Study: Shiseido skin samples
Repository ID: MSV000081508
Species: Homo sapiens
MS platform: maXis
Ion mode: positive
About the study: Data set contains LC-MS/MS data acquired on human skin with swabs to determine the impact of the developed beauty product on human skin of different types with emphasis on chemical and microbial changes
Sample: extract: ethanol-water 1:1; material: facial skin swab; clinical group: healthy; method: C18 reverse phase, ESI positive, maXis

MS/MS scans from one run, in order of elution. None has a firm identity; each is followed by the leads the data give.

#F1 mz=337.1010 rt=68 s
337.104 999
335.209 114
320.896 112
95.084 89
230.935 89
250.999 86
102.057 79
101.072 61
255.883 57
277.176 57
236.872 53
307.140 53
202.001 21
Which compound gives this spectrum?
Fragments with one fitting formula: 102.057 C4H8NO2+, 101.072 C4H9N2O+.

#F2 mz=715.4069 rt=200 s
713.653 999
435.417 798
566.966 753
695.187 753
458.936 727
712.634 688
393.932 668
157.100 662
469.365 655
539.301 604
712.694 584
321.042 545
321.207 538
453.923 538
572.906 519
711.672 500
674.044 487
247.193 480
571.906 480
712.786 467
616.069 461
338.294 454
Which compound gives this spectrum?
Best ion formula, uncertain: C31H64NaO16+. Another ion of the same compound would help confirm this.

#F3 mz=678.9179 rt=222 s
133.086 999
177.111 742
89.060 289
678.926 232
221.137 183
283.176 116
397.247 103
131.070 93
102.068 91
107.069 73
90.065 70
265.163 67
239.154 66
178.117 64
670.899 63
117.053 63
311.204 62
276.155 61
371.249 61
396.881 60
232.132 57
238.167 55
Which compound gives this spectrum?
Fragments with one fitting formula: 107.069 C4H11O3+, 89.060 C4H9O2+. Often a marker: 89.060 (polyethylene glycol unit); isomers are possible.

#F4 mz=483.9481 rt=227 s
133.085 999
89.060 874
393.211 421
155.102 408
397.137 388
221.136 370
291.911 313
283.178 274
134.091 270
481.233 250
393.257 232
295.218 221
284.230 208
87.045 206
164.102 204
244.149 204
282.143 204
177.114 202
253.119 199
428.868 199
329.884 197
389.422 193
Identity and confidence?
Fragments with one fitting formula: 89.060 C4H9O2+, 87.045 C4H7O2+. Often a marker: 89.060 (polyethylene glycol unit); isomers are possible.

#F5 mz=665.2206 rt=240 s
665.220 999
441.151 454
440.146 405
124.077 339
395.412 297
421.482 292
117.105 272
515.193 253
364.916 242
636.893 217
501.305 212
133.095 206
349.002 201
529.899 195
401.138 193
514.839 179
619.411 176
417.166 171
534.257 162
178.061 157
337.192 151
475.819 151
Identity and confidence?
Fragments with one fitting formula: 124.077 C7H10NO+.

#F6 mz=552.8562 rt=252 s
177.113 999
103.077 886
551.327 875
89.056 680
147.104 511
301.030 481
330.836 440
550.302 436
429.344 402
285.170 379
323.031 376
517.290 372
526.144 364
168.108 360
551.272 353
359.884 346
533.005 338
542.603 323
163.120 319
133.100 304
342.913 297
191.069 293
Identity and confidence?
Fragments with one fitting formula: 103.077 C5H11O2+.

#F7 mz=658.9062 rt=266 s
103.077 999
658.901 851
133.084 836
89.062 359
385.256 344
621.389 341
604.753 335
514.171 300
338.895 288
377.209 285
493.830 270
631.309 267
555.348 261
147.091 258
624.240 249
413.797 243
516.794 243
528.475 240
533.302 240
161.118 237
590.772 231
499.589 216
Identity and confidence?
Fragments with one fitting formula: 103.077 C5H11O2+, 89.062 C4H9O2+. Often a marker: 89.062 (polyethylene glycol unit); isomers are possible.

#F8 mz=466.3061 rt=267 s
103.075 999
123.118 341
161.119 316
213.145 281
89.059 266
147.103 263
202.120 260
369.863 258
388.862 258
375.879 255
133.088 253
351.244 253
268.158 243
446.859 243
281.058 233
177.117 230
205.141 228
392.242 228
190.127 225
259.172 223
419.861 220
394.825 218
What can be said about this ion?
Fragments with one fitting formula: 123.118 C9H15+, 89.059 C4H9O2+. Often a marker: 89.059 (polyethylene glycol unit); isomers are possible.
